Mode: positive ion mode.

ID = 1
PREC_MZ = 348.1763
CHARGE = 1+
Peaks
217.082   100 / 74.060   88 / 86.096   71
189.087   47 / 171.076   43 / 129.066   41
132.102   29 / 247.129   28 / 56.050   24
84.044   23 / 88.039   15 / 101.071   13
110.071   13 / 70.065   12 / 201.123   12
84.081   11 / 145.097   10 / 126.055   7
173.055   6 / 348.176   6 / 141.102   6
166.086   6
[M+H]+ of C14H25N3O7; a weak lead is Thr-Asp-Ile, CCC(C)C(NC(=O)C(CC(=O)O)NC(=O)C(N)C(C)O)C(=O)O or something close to it. Class: Polypeptides. RT = 3.2 min.
Annotated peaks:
- 348.176 C14H26N3O7+ precursor
- 247.129 C10H19N2O5+
- 217.082 C8H13N2O5+
- 201.123 C9H17N2O3+
- 189.087 C7H13N2O4+
- 173.055 C6H9N2O4+
- 171.076 C7H11N2O3+
- 166.086 C9H12NO2+
- 145.097 C6H13N2O2+
- 141.102 C7H13N2O+
- 132.102 C6H14NO2+
- 129.066 C5H9N2O2+
- 126.055 C6H8NO2+
- 110.071 C5H8N3+
- 101.071 C4H9N2O+
- 88.039 C3H6NO2+
- 86.096 C5H12N+
- 84.081 C5H10N+
- 84.044 C4H6NO+
- 74.060 C3H8NO+
- 70.065 C4H8N+
- 56.050 C3H6N+
Candidates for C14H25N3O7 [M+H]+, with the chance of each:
- 0.29 Thr-Asp-Ile, CCC(C)C(NC(=O)C(CC(=O)O)NC(=O)C(N)C(C)O)C(=O)O
- 0.10 Thr-Asp-Leu, CC(C)CC(NC(=O)C(CC(=O)O)NC(=O)C(N)C(C)O)C(=O)O
- 0.61 other

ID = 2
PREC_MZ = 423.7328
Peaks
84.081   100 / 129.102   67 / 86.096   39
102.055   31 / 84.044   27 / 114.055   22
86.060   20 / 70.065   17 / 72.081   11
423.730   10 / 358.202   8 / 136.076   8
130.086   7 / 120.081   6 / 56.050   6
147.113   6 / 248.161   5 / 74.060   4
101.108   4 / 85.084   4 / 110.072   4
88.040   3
Small ions: 147.113 C6H15N2O2+, 136.076 C8H10NO+, 130.086 C6H12NO2+, 129.102 C6H13N2O+, 120.081 C8H10N+, 114.055 C5H8NO2+, 102.055 C4H8NO2+, 86.096 C5H12N+, 86.060 C4H8NO+, 84.081 C5H10N+, 84.044 C4H6NO+, 72.081 C4H10N+, 70.065 C4H8N+, 56.050 C3H6N+. Often a marker: 86.096 (leucine or isoleucine immonium), 84.081 (lysine or pipecolate immonium), 84.044 (glutamate or glutamine fragment); isomers are possible. RT = 3.2 min

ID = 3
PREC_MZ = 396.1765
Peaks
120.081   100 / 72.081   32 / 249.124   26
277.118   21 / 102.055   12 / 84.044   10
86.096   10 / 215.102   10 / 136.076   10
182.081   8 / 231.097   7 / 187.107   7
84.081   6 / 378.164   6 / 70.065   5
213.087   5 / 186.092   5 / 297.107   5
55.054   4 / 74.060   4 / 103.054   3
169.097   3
[M+H]+ of C18H25N3O7; a weak lead is Phe-Glu-Thr, CC(O)C(NC(=O)C(CCC(=O)O)NC(=O)C(N)Cc1ccccc1)C(=O)O or something close to it. RT = 3.2 min.
Annotated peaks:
- 297.107 C13H17N2O6+ loss of C5H9NO
- 277.118 C14H17N2O4+
- 249.124 C13H17N2O3+
- 231.097 C9H15N2O5+
- 215.102 C9H15N2O4+
- 213.087 C9H13N2O4+
- 187.107 C8H15N2O3+
- 186.092 C12H12NO+
- 182.081 C9H12NO3+
- 136.076 C8H10NO+
- 120.081 C8H10N+
- 102.055 C4H8NO2+
- 86.096 C5H12N+
- 84.081 C5H10N+
- 84.044 C4H6NO+
- 72.081 C4H10N+
- 70.065 C4H8N+
Candidates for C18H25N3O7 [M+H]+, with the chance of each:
- 0.40 Phe-Glu-Thr, CC(O)C(NC(=O)C(CCC(=O)O)NC(=O)C(N)Cc1ccccc1)C(=O)O
- 0.20 Glu-Phe-Thr, CC(O)C(NC(=O)C(Cc1ccccc1)NC(=O)C(N)CCC(=O)O)C(=O)O
- 0.40 other

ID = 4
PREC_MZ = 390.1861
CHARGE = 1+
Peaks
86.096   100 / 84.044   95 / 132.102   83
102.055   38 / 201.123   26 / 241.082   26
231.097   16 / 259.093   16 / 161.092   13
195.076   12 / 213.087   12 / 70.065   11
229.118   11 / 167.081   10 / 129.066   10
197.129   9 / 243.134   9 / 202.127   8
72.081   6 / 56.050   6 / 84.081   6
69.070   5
[M+H]+ of C16H27N3O8; a weak lead is Glu-Glu-Leu, CC(C)CC(NC(=O)C(CCC(=O)O)NC(=O)C(N)CCC(=O)O)C(=O)O or something close to it. Class: Polypeptides. RT = 3.2 min.
Annotated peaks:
- 259.093 C10H15N2O6+
- 243.134 C11H19N2O4+
- 241.082 C10H13N2O5+
- 231.097 C9H15N2O5+
- 229.118 C10H17N2O4+
- 213.087 C9H13N2O4+
- 201.123 C9H17N2O3+
- 197.129 C10H17N2O2+
- 195.076 C9H11N2O3+
- 167.081 C8H11N2O2+
- 161.092 C6H13N2O3+
- 132.102 C6H14NO2+
- 129.066 C5H9N2O2+
- 102.055 C4H8NO2+
- 86.096 C5H12N+
- 84.081 C5H10N+
- 84.044 C4H6NO+
- 72.081 C4H10N+
- 70.065 C4H8N+
- 69.070 C5H9+
- 56.050 C3H6N+
Candidates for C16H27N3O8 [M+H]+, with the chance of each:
- 0.34 Glu-Glu-Leu, CC(C)CC(NC(=O)C(CCC(=O)O)NC(=O)C(N)CCC(=O)O)C(=O)O
- 0.10 Glu-Glu-Ile, CCC(C)C(NC(=O)C(CCC(=O)O)NC(=O)C(N)CCC(=O)O)C(=O)O
- 0.56 other

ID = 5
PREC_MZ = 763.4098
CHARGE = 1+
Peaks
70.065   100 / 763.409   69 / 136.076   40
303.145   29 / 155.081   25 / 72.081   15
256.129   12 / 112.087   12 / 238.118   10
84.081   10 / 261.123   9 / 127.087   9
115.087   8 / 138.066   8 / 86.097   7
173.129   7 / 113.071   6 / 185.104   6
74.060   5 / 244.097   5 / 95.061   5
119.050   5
Small ions: 155.081 C7H11N2O2+, 138.066 C6H8N3O+, 136.076 C8H10NO+, 127.087 C6H11N2O+, 115.087 C5H11N2O+, 113.071 C5H9N2O+, 112.087 C5H10N3+, 86.097 C5H12N+, 84.081 C5H10N+, 72.081 C4H10N+, 70.065 C4H8N+. Often a marker: 136.076 (tyrosine immonium), 70.065 (proline immonium); isomers are possible. RT = 3.2 min

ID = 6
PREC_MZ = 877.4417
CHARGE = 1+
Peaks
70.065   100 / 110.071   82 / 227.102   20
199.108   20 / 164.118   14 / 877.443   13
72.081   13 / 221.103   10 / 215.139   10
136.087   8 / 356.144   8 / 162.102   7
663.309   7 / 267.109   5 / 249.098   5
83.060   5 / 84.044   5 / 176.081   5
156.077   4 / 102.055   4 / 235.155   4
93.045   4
Small ions: 164.118 C9H14N3+, 162.102 C9H12N3+, 136.087 C7H10N3+, 110.071 C5H8N3+, 72.081 C4H10N+, 70.065 C4H8N+. Often a marker: 110.071 (histidine immonium), 70.065 (proline immonium); isomers are possible. RT = 3.2 min

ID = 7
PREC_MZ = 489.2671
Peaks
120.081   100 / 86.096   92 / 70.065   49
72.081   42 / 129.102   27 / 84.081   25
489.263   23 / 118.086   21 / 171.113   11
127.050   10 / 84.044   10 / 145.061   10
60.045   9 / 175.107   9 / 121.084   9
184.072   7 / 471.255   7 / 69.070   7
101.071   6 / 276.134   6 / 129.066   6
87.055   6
Tentative composition C20H37N6O8+. The call may need more than this one scan. RT = 3.3 min.
Annotated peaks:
- 489.263 C20H37N6O8+ precursor
- 471.255 C20H35N6O7+ loss of H2O
- 184.072 C7H10N3O3+
- 171.113 C8H15N2O2+
- 145.061 C5H9N2O3+
- 129.102 C6H13N2O+
- 129.066 C5H9N2O2+
- 127.050 C5H7N2O2+
- 120.081 C8H10N+
- 118.086 C5H12NO2+
- 101.071 C4H9N2O+
- 87.055 C3H7N2O+
- 86.096 C5H12N+
- 84.081 C5H10N+
- 84.044 C4H6NO+
- 72.081 C4H10N+
- 70.065 C4H8N+
- 69.070 C5H9+
- 60.045 C2H6NO+
Candidates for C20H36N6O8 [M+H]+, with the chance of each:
- 0.11 CC(C)C(NC(=O)C(CC(=O)O)NC(=O)C(CCCCN)NC(=O)C(N)CCC(N)=O)C(=O)O (in silico)
- 0.89 other

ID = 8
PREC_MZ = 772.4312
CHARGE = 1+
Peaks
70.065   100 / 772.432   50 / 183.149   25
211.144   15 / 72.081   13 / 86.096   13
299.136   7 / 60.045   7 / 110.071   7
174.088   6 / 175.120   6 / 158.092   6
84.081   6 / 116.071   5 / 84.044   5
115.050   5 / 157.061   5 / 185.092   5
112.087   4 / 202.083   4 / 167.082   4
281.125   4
Small ions: 158.092 C6H12N3O2+, 110.071 C5H8N3+, 86.096 C5H12N+, 84.081 C5H10N+, 72.081 C4H10N+, 70.065 C4H8N+, 60.045 C2H6NO+. Often a marker: 70.065 (proline immonium); isomers are possible. RT = 3.3 min

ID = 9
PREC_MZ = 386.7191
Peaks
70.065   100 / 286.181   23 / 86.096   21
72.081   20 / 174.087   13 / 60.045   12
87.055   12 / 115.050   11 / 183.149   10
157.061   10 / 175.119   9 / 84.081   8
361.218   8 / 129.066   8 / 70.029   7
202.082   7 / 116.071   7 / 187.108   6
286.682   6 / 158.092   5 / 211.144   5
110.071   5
Small ions: 174.087 C6H12N3O3+, 158.092 C6H12N3O2+, 157.061 C6H9N2O3+, 129.066 C5H9N2O2+, 116.071 C5H10NO2+, 115.050 C4H7N2O2+, 87.055 C3H7N2O+, 86.096 C5H12N+, 84.081 C5H10N+, 72.081 C4H10N+, 70.065 C4H8N+, 70.029 C3H4NO+, 60.045 C2H6NO+. Often a marker: 86.096 (leucine or isoleucine immonium), 70.065 (proline immonium); isomers are possible. RT = 3.3 min

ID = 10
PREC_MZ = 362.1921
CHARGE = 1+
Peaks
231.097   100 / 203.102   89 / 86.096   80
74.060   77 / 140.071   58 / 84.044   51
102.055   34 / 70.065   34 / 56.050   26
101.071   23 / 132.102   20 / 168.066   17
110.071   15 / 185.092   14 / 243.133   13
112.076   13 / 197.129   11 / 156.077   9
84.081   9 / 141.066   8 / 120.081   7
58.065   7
[M+H]+ of C15H27N3O7; a weak lead is Thr-Glu-Ile, CCC(C)C(NC(=O)C(CCC(=O)O)NC(=O)C(N)C(C)O)C(=O)O or something close to it. Class: Polypeptides. RT = 3.3 min.
Annotated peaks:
- 243.133 C11H19N2O4+
- 231.097 C9H15N2O5+
- 203.102 C8H15N2O4+
- 197.129 C10H17N2O2+
- 185.092 C8H13N2O3+
- 168.066 C8H10NO3+
- 156.077 C6H10N3O2+
- 141.066 C6H9N2O2+
- 140.071 C7H10NO2+
- 132.102 C6H14NO2+
- 120.081 C8H10N+
- 112.076 C6H10NO+
- 110.071 C5H8N3+
- 102.055 C4H8NO2+
- 101.071 C4H9N2O+
- 86.096 C5H12N+
- 84.081 C5H10N+
- 84.044 C4H6NO+
- 74.060 C3H8NO+
- 70.065 C4H8N+
- 58.065 C3H8N+
- 56.050 C3H6N+
Candidates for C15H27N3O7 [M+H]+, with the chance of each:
- 0.25 Thr-Glu-Leu, CC(C)CC(NC(=O)C(CCC(=O)O)NC(=O)C(N)C(C)O)C(=O)O
- 0.09 Thr-Glu-Ile, CCC(C)C(NC(=O)C(CCC(=O)O)NC(=O)C(N)C(C)O)C(=O)O
- 0.66 other

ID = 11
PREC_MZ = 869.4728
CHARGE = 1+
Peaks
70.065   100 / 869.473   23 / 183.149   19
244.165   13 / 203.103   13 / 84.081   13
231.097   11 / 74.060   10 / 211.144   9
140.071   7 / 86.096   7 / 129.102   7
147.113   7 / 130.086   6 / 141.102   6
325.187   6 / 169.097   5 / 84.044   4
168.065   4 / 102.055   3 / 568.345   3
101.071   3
[M+H]+ of C38H64N10O13; a weak lead is CC(C)CC(NC(=O)C1CCCN1C(=O)C(C)NC(=O)C(CCC(=O)O)NC(=O)C(N)C(C)O)C(=O)NC(CC(N)=O)C(=O)N1CCCC1C(=O)NC(CCCCN)C(=O)O or something close to it. Class: Polypeptides. RT = 3.3 min.
Annotated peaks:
- 869.473 C38H65N10O13+ precursor
- 244.165 C11H22N3O3+
- 231.097 C9H15N2O5+
- 211.144 C11H19N2O2+
- 203.103 C8H15N2O4+
- 183.149 C10H19N2O+
- 169.097 C8H13N2O2+
- 147.113 C6H15N2O2+
- 141.102 C7H13N2O+
- 140.071 C7H10NO2+
- 130.086 C6H12NO2+
- 129.102 C6H13N2O+
- 86.096 C5H12N+
- 84.081 C5H10N+
- 84.044 C4H6NO+
- 74.060 C3H8NO+
- 70.065 C4H8N+
Candidates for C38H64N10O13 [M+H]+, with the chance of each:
- 0.35 CC(C)CC(NC(=O)C1CCCN1C(=O)C(C)NC(=O)C(CCC(=O)O)NC(=O)C(N)C(C)O)C(=O)NC(CC(N)=O)C(=O)N1CCCC1C(=O)NC(CCCCN)C(=O)O
- 0.03 CCC(C)C(NC(=O)C1CCCN1C(=O)C(C)NC(=O)C(CCC(=O)O)NC(=O)C(N)C(C)O)C(=O)NC(CC(N)=O)C(=O)N1CCCC1C(=O)NC(CCCCN)C(=O)O (in silico)
- 0.62 other

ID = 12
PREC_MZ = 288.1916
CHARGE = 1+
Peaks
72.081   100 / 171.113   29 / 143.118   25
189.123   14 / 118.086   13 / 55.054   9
[M+H]+ of C13H25N3O4; probably Ala-Val-Val, CC(N)C(=O)NC(C(=O)NC(C(=O)O)C(C)C)C(C)C or a near isomer. Class: Polypeptides. RT = 3.3 min.
Annotated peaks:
- 189.123 C8H17N2O3+ loss of C5H9NO
- 171.113 C8H15N2O2+
- 143.118 C7H15N2O+
- 118.086 C5H12NO2+
- 72.081 C4H10N+
- 55.054 C4H7+
Candidates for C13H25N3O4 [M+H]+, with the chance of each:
- 0.70 Ala-Val-Val, CC(N)C(=O)NC(C(=O)NC(C(=O)O)C(C)C)C(C)C
- 0.30 other

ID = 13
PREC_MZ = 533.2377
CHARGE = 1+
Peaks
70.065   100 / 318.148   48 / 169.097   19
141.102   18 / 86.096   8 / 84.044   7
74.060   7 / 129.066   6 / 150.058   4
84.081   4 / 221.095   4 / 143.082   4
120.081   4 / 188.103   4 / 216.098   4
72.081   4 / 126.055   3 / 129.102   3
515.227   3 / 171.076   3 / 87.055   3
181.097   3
Likely formula C21H36N6O8S ([M+H]+, ion C21H37N6O8S+). RT = 3.3 min.
Annotated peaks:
- 318.148 C13H24N3O4S+
- 169.097 C8H13N2O2+
- 150.058 C5H12NO2S+
- 141.102 C7H13N2O+
- 129.066 C5H9N2O2+
- 86.096 C5H12N+
- 84.081 C5H10N+
- 84.044 C4H6NO+
- 74.060 C3H8NO+
- 70.065 C4H8N+
Candidates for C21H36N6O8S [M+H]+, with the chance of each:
- 0.11 CSCCC(NC(=O)C(C)NC(=O)C1CCCN1C(=O)C(NC(=O)C(N)CC(N)=O)C(C)O)C(=O)O (in silico)
- 0.89 other

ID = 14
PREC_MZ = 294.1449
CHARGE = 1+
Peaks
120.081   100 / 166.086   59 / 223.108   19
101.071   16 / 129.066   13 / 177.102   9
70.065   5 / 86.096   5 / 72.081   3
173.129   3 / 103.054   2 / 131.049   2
[M+H]+ of C14H19N3O4; probably Ala-Gly-Phe, CC(N)C(=O)NCC(=O)NC(Cc1ccccc1)C(=O)O or a near isomer. Class: Polypeptides. RT = 3.3 min.
Annotated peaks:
- 223.108 C11H15N2O3+ loss of C3H5NO
- 177.102 C10H13N2O+
- 166.086 C9H12NO2+
- 129.066 C5H9N2O2+
- 120.081 C8H10N+
- 101.071 C4H9N2O+
- 86.096 C5H12N+
- 70.065 C4H8N+
Candidates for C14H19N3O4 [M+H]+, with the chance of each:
- 0.75 Ala-Gly-Phe, CC(N)C(=O)NCC(=O)NC(Cc1ccccc1)C(=O)O
- 0.25 other

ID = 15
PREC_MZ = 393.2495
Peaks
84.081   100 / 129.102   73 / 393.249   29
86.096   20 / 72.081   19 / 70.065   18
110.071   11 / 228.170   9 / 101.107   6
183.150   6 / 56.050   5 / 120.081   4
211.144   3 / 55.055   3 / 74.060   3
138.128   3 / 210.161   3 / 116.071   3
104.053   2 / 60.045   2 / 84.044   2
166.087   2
[M+H]+ of C20H32N4O4; probably Val-Lys-Phe, CC(C)C(N)C(=O)NC(CCCCN)C(=O)NC(Cc1ccccc1)C(=O)O or a near isomer. Class: Polypeptides. RT = 3.3 min.
Annotated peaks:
- 393.249 C20H33N4O4+ precursor
- 228.170 C11H22N3O2+
- 183.150 C10H19N2O+
- 129.102 C6H13N2O+
- 120.081 C8H10N+
- 110.071 C5H8N3+
- 101.107 C5H13N2+
- 86.096 C5H12N+
- 84.081 C5H10N+
- 72.081 C4H10N+
- 70.065 C4H8N+
- 56.050 C3H6N+
Candidates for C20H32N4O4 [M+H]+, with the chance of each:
- 0.72 Val-Lys-Phe, CC(C)C(N)C(=O)NC(CCCCN)C(=O)NC(Cc1ccccc1)C(=O)O
- 0.28 other

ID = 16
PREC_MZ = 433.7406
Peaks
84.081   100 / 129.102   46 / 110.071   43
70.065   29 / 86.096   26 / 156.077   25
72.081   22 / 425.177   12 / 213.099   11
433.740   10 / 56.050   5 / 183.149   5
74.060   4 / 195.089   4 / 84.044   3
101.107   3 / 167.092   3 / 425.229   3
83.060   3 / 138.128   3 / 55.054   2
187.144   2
Small ions: 156.077 C6H10N3O2+, 129.102 C6H13N2O+, 110.071 C5H8N3+, 86.096 C5H12N+, 84.081 C5H10N+, 72.081 C4H10N+, 70.065 C4H8N+, 56.050 C3H6N+. Often a marker: 110.071 (histidine immonium), 86.096 (leucine or isoleucine immonium), 84.081 (lysine or pipecolate immonium); isomers are possible. RT = 3.4 min

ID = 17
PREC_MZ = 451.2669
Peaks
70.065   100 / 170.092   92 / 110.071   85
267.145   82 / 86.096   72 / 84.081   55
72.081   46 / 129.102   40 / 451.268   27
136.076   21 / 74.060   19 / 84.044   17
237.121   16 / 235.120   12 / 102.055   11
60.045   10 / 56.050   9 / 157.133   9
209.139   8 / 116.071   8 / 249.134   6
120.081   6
Small ions: 170.092 C7H12N3O2+, 136.076 C8H10NO+, 129.102 C6H13N2O+, 120.081 C8H10N+, 116.071 C5H10NO2+, 110.071 C5H8N3+, 102.055 C4H8NO2+, 86.096 C5H12N+, 84.081 C5H10N+, 84.044 C4H6NO+, 74.060 C3H8NO+, 72.081 C4H10N+, 70.065 C4H8N+, 60.045 C2H6NO+, 56.050 C3H6N+. Often a marker: 136.076 (tyrosine immonium), 110.071 (histidine immonium), 86.096 (leucine or isoleucine immonium); isomers are possible. RT = 3.4 min

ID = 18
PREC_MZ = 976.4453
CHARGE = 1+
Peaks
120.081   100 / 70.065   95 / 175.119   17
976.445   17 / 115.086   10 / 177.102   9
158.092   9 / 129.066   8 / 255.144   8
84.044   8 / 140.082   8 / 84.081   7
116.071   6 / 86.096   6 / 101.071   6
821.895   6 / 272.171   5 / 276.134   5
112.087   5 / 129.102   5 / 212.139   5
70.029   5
[M+H]+ of C41H61N13O15; a weak lead is CC(N)C(=O)NCC(=O)NC(Cc1ccccc1)C(=O)NC(C)C(=O)NCC(=O)NC(CC(=O)O)C(=O)NC(CC(=O)O)C(=O)NC(C)C(=O)N1CCCC1C(=O)NC(CCCN=C(N)N)C(=O)O or something close to it. RT = 3.4 min.
Annotated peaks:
- 976.445 C41H62N13O15+ precursor
- 276.134 C14H18N3O3+
- 272.171 C11H22N5O3+
- 255.144 C10H23O7+
- 212.139 C10H18N3O2+
- 177.102 C10H13N2O+
- 175.119 C6H15N4O2+
- 158.092 C6H12N3O2+
- 140.082 C6H10N3O+
- 129.102 C6H13N2O+
- 129.066 C5H9N2O2+
- 120.081 C8H10N+
- 116.071 C5H10NO2+
- 115.086 C5H11N2O+
- 112.087 C5H10N3+
- 101.071 C4H9N2O+
- 86.096 C5H12N+
- 84.081 C5H10N+
- 84.044 C4H6NO+
- 70.065 C4H8N+
- 70.029 C3H4NO+
Candidates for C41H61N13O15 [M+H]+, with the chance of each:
- 0.29 CC(N)C(=O)NCC(=O)NC(Cc1ccccc1)C(=O)NC(C)C(=O)NCC(=O)NC(CC(=O)O)C(=O)NC(CC(=O)O)C(=O)NC(C)C(=O)N1CCCC1C(=O)NC(CCCN=C(N)N)C(=O)O
- 0.71 other

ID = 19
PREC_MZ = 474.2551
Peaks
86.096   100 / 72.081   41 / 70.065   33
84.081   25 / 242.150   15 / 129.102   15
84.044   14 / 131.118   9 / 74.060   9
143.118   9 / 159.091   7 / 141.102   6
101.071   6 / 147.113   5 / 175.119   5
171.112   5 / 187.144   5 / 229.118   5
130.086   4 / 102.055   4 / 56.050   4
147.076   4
Likely formula C20H35N5O8 ([M+H]+, ion C20H36N5O8+). RT = 3.4 min.
Annotated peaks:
- 242.150 C11H20N3O3+
- 229.118 C10H17N2O4+
- 187.144 C9H19N2O2+
- 175.119 C6H15N4O2+
- 171.112 C8H15N2O2+
- 159.091 C10H11N2+
- 147.113 C6H15N2O2+
- 143.118 C7H15N2O+
- 141.102 C7H13N2O+
- 131.118 C6H15N2O+
- 130.086 C6H12NO2+
- 129.102 C6H13N2O+
- 102.055 C4H8NO2+
- 101.071 C4H9N2O+
- 86.096 C5H12N+
- 84.081 C5H10N+
- 84.044 C4H6NO+
- 74.060 C3H8NO+
- 72.081 C4H10N+
- 70.065 C4H8N+

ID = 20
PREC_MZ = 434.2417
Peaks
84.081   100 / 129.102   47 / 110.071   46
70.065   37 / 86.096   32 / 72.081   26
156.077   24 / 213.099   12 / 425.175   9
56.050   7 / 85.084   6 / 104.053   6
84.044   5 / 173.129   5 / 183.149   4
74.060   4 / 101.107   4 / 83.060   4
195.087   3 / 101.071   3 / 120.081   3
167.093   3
Small ions: 156.077 C6H10N3O2+, 129.102 C6H13N2O+, 110.071 C5H8N3+, 86.096 C5H12N+, 84.081 C5H10N+, 72.081 C4H10N+, 70.065 C4H8N+, 56.050 C3H6N+. Often a marker: 110.071 (histidine immonium), 86.096 (leucine or isoleucine immonium), 84.081 (lysine or pipecolate immonium); isomers are possible. RT = 3.4 min

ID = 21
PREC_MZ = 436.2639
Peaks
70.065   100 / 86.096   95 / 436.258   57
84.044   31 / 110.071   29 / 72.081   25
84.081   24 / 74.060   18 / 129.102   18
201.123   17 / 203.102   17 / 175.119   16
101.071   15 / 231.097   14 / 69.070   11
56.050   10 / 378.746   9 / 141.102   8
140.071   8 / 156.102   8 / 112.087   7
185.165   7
Small ions: 156.102 C8H14NO2+, 141.102 C7H13N2O+, 140.071 C7H10NO2+, 129.102 C6H13N2O+, 112.087 C5H10N3+, 110.071 C5H8N3+, 101.071 C4H9N2O+, 86.096 C5H12N+, 84.081 C5H10N+, 84.044 C4H6NO+, 74.060 C3H8NO+, 72.081 C4H10N+, 70.065 C4H8N+, 69.070 C5H9+, 56.050 C3H6N+. Often a marker: 110.071 (histidine immonium), 86.096 (leucine or isoleucine immonium), 84.081 (lysine or pipecolate immonium); isomers are possible. RT = 3.4 min

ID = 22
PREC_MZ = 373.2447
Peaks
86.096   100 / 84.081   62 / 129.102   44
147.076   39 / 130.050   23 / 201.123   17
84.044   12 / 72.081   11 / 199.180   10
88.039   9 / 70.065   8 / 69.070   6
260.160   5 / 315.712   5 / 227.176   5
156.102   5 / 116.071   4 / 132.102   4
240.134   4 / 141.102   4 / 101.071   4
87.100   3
[M+H]+ of C17H32N4O5; a weak lead is Ile-Ile-Gln, CCC(C)C(N)C(=O)NC(C(=O)NC(CCC(N)=O)C(=O)O)C(C)CC or something close to it. RT = 3.4 min.
Annotated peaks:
- 260.160 C11H22N3O4+
- 227.176 C12H23N2O2+
- 201.123 C9H17N2O3+
- 199.180 C11H23N2O+
- 156.102 C8H14NO2+
- 147.076 C5H11N2O3+
- 132.102 C6H14NO2+
- 130.050 C5H8NO3+
- 129.102 C6H13N2O+
- 116.071 C5H10NO2+
- 88.039 C3H6NO2+
- 86.096 C5H12N+
- 84.081 C5H10N+
- 84.044 C4H6NO+
- 72.081 C4H10N+
- 70.065 C4H8N+
- 69.070 C5H9+
Candidates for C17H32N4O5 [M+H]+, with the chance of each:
- 0.12 Ile-Ile-Gln, CCC(C)C(N)C(=O)NC(C(=O)NC(CCC(N)=O)C(=O)O)C(C)CC
- 0.04 Ile-Leu-Gln, CCC(C)C(N)C(=O)NC(CC(C)C)C(=O)NC(CCC(N)=O)C(=O)O
- 0.03 Leu-Leu-Gln, CC(C)CC(N)C(=O)NC(CC(C)C)C(=O)NC(CCC(N)=O)C(=O)O
- 0.81 other

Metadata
Organism or sample type: Mus musculus
Acquired on: Q Exactive
Material: duodenum
Extract: 70% methanol
Genotype: wild type
Data set: BAAT knockout mouse metabolome
Tags: Mouse, bile acid, BAAT
